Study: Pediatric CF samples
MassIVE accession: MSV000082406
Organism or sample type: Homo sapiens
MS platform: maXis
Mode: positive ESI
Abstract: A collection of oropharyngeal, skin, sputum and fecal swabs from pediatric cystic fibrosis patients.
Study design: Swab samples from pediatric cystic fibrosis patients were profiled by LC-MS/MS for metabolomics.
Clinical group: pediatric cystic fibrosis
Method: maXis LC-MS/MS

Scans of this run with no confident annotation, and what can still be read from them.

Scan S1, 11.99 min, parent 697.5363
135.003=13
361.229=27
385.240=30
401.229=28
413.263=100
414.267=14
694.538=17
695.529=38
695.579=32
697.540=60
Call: No confident match or formula.

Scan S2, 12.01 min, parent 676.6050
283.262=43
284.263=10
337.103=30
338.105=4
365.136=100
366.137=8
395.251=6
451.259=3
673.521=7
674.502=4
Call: Tentative composition C39H82NO7+.

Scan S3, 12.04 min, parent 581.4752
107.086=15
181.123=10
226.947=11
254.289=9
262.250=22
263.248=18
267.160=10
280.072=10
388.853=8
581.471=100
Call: Low-mass fragments fit 107.086 C8H11+.

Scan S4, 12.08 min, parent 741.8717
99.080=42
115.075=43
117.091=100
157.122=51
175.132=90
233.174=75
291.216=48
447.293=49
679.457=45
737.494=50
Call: Low-mass fragments fit 157.122 C9H17O2+, 117.091 C6H13O2+, 115.075 C6H11O2+, 99.080 C6H11O+.

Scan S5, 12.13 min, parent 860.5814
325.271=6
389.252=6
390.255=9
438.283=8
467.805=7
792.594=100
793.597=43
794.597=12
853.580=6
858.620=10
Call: No confident match or formula.

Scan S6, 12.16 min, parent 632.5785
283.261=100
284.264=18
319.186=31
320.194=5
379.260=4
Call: Tentatively CCCCCCCCCCCCCCCC(=O)OCCOCCOCCOCCOCCCCCCCCCCCCC or a related isomer (C37H74O6, [M+NH4]+). Likely class: Fatty Acyls. (p = 0.52).
Chance of each structure for C37H74O6 [M+NH4]+: CCCCCCCCCCCCCCCC(=O)OCCOCCOCCOCCOCCCCCCCCCCCCC (0.39); something else (0.61)
Peaks: m/z 283.261 C18H35O2+

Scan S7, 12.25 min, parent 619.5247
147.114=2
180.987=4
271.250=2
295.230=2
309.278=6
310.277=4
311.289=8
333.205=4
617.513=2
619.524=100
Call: Tentative composition C39H71O5+. This scan alone may not settle the call.

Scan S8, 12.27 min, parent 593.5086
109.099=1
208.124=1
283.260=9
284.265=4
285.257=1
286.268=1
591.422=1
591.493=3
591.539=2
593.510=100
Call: Unknown.

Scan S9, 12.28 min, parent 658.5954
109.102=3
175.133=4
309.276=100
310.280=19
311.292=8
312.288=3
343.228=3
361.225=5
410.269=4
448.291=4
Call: Tentative composition C39H80NO6+.

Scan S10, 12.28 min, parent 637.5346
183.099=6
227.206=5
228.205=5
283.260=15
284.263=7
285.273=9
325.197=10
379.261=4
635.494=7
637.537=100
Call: Tentative composition C39H73O6+. This scan alone may not settle the call.

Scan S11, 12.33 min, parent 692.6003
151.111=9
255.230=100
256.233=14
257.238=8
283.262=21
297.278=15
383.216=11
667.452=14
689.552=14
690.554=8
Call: Low-mass fragments fit 151.111 C10H15O+.

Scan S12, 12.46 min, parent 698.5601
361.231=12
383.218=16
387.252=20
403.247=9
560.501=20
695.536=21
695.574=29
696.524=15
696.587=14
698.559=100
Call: Not annotated.

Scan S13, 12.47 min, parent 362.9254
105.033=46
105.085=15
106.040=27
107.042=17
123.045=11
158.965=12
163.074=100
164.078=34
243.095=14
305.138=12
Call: Unknown.

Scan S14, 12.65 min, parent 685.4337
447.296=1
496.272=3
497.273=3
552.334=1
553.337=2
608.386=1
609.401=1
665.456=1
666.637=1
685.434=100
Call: Tentative composition C42H63NaO4P+. Another ion of the same compound would help confirm this.

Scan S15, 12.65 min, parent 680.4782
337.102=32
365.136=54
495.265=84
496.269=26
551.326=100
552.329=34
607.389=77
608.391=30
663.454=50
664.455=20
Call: [M+NH4]+ of C42H63O4P, probably Tris(2,4-di-tert-butylphenyl)phosphate, CC(C)(C)c1ccc(OP(=O)(Oc2ccc(C(C)(C)C)cc2C(C)(C)C)Oc2ccc(C(C)(C)C)cc2C(C)(C)C)c(C(C)(C)C)c1. Likely class: Organic phosphoric acids and derivatives. This scan alone may not settle the call. (p = 0.75).
Chance of each structure for C42H63O4P [M+NH4]+: Tris(2,4-di-tert-butylphenyl)phosphate, CC(C)(C)c1ccc(OP(=O)(Oc2ccc(C(C)(C)C)cc2C(C)(C)C)Oc2ccc(C(C)(C)C)cc2C(C)(C)C)c(C(C)(C)C)c1 (0.75); something else (0.25)
Peaks: m/z 663.454 C42H64O4P+; m/z 607.389 C38H56O4P+; m/z 551.326 C34H48O4P+; m/z 495.265 C30H40O4P+
